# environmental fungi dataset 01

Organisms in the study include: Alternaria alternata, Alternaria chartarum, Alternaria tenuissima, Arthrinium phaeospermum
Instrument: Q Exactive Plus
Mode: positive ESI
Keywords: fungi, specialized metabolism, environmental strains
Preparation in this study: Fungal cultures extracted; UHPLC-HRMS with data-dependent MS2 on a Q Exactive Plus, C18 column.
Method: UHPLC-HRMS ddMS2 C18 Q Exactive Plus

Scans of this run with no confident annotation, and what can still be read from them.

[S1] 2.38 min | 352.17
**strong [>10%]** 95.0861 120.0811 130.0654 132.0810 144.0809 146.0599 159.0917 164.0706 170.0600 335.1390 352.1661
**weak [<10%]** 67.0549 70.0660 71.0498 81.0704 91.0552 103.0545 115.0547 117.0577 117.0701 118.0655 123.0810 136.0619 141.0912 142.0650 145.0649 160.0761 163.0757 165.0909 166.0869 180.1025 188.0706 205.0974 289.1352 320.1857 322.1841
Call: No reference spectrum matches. No confident formula. By mass alone: 159.0917 C10H11N2+, 146.0599 C9H8NO+, 144.0809 C10H10N+, 142.0650 C10H8N+, 132.0810 C9H10N+, 130.0654 C9H8N+, 120.0811 C8H10N+, 95.0861 C7H11+.

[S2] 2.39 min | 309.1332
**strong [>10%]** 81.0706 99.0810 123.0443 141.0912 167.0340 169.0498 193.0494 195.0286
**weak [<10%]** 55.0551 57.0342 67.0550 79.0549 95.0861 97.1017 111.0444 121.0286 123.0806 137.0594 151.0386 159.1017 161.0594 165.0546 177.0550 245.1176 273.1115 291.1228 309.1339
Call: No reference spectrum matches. No confident formula. By mass alone: 169.0498 C8H9O4+, 159.1017 C8H15O3+, 141.0912 C8H13O2+, 123.0806 C8H11O+, 123.0443 C7H7O2+, 99.0810 C6H11O+, 95.0861 C7H11+.

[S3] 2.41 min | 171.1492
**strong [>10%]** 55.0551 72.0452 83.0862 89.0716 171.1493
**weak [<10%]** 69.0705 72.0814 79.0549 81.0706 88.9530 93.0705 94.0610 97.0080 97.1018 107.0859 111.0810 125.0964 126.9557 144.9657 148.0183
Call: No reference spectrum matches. No confident formula. By mass alone: 97.1018 C7H13+, 89.0716 C3H9N2O+.
